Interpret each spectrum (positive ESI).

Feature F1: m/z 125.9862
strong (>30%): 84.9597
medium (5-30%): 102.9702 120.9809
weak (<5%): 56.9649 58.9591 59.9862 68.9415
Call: Probably not a sample metabolite as such: calcium adduct ion, CaC3H4NO2+. Estimated probability 0.65. tR 602 s.

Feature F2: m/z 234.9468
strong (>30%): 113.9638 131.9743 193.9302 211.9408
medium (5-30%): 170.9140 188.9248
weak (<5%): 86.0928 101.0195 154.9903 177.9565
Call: Likely inorganic or metal-containing ion. Estimated probability 0.80. tR 602 s.

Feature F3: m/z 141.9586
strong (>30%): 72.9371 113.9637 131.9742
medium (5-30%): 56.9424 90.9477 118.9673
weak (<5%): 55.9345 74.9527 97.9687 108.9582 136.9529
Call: Likely inorganic or metal-containing ion. Estimated probability 0.80. tR 602 s.

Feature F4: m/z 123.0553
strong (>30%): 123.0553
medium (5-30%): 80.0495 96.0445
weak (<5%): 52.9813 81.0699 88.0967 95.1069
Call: Tentatively Nicotinamide, NC(=O)c1cccnc1 (C6H6N2O, [M+H]+). Estimated probability 0.61. tR 602 s.
Annotated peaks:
80.0495 C5H6N+ (loss of HNCO)
96.0445 C5H6NO+ (loss of HCN)
123.0553 precursor
Candidates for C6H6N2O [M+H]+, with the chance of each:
Nicotinamide, NC(=O)c1cccnc1 0.61
Isonicotinamide, NC(=O)c1ccncc1 0.33
something else 0.06

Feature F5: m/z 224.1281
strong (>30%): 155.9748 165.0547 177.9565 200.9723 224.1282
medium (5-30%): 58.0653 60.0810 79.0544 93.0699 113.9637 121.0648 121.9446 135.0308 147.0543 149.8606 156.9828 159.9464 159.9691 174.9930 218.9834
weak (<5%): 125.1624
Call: Best ion formula, uncertain: C12H18NO3+. tR 604 s.

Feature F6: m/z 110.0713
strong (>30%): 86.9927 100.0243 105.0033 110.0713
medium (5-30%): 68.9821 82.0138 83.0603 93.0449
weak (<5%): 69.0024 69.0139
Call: Ion C5H8N3+, likely [M+H]+ of C5H7N3; structure open. Much of the strong signal is not assigned to this ion. tR 605 s.

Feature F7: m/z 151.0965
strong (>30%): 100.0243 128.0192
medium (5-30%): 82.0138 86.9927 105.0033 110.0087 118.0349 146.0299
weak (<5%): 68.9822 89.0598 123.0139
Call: The ion is C6H15O4+. Much of the strong signal is not assigned to this ion. tR 606 s.

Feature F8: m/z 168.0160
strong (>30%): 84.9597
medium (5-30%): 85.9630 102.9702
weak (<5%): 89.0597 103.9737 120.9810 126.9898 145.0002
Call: Likely inorganic or metal-containing ion. Estimated probability 0.80. tR 614 s.

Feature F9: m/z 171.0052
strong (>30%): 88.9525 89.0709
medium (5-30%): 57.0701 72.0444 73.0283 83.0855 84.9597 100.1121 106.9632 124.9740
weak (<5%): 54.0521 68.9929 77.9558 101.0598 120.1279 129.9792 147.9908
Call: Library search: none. Formula: undetermined. Fragments with one fitting formula: 73.0283 C3H5O2+. tR 614 s.

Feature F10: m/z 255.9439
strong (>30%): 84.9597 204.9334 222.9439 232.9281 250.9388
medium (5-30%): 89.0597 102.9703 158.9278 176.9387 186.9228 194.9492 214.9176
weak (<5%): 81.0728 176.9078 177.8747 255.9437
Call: Likely inorganic or metal-containing ion. Estimated probability 0.80. tR 614 s.

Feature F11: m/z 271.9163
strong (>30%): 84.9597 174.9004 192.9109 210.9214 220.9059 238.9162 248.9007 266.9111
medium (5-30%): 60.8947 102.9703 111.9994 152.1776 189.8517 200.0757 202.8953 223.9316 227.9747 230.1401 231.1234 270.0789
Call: Likely inorganic or metal-containing ion. Estimated probability 0.80. tR 614 s.

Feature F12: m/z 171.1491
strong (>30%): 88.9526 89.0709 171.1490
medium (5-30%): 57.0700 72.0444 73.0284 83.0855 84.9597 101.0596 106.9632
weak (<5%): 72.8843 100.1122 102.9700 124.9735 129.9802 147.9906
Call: Ion C9H19N2O+, likely [M+H]+ of C9H18N2O; structure open. tR 616 s.

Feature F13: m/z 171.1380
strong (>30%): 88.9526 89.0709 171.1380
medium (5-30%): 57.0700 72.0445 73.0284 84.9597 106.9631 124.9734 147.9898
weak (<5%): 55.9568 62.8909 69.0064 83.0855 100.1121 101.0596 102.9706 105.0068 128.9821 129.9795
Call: Ion C10H19O2+, likely [M+H]+ of C10H18O2; structure open. Much of the strong signal is not assigned to this ion. tR 617 s.

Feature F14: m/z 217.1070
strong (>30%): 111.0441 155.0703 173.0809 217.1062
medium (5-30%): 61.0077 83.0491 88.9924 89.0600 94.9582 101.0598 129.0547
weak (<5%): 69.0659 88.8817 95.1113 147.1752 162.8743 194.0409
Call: Tentatively Lactone G (AA-DEG), O=C1CCCCC(=O)OCCOCCO1 or a related isomer (C10H16O5, [M+H]+). Estimated probability 0.61. tR 617 s.
Annotated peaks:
83.0491 C5H7O+
89.0600 C4H9O2+
101.0598 C5H9O2+
111.0441 C6H7O2+
129.0547 C6H9O3+ (loss of C4H8O2)
155.0703 C8H11O3+ (loss of C2H6O2)
173.0809 C8H13O4+ (loss of C2H4O)
217.1062 precursor
Candidates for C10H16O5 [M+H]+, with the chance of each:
Lactone G (AA-DEG), O=C1CCCCC(=O)OCCOCCO1 0.33
something else 0.67

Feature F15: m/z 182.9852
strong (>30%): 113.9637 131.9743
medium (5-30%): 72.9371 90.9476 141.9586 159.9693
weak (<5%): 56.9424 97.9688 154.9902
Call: Likely inorganic or metal-containing ion. Estimated probability 0.80. tR 618 s.

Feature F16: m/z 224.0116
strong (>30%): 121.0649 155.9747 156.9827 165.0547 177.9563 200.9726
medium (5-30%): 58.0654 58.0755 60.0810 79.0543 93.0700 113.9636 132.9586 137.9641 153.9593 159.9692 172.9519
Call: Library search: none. Formula: undetermined. tR 620 s.

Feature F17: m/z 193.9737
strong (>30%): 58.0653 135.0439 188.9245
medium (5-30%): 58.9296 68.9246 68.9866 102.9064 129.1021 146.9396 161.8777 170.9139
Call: Likely inorganic or metal-containing ion. Estimated probability 0.65. tR 622 s.

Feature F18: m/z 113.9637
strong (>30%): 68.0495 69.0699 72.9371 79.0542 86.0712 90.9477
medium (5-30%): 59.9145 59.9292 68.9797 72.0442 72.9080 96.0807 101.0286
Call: Probably not a sample metabolite as such: iron adduct ion, FeC2H4NO+. A better scan would help confirm this. Estimated probability 0.95. tR 625 s.

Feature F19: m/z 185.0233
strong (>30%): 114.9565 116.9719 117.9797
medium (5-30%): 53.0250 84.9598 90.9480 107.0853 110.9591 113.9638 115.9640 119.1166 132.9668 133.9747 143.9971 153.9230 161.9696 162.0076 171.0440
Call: Likely inorganic or metal-containing ion. Estimated probability 0.80. tR 626 s.

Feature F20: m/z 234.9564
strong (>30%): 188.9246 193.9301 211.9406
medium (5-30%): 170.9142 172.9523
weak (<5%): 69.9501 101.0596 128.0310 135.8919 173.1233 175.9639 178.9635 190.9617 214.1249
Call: Likely inorganic or metal-containing ion. Estimated probability 0.80. tR 626 s.

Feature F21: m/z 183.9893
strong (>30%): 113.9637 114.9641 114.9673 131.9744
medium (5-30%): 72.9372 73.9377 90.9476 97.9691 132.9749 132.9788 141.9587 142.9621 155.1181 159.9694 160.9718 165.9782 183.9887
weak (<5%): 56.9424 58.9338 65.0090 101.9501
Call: Likely inorganic or metal-containing ion. Estimated probability 0.80. tR 629 s.

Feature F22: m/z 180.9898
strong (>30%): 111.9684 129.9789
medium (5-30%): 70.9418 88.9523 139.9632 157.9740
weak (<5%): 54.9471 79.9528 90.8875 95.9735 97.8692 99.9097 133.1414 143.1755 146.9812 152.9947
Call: Likely inorganic or metal-containing ion. Estimated probability 0.80. tR 631 s.

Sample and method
Organism or sample type: Komagataella phaffii
Instrument: Q Exactive HF
Preparation in this study: HILIC separation on ACQUITY UPLC BEH Amide column (2.1 x 150 mm, 1.7 um), 10 mM ammonium formate with 0.125% formic acid, water/acetonitrile gradient; Q Exactive HF data-dependent MS/MS, positive mode.
Method: HILIC BEH Amide, positive mode, Q Exactive HF, ddMS2
Data set: Komagataella phaffii metabolites BEH Amide 10mM HCOONH4 17min
Repository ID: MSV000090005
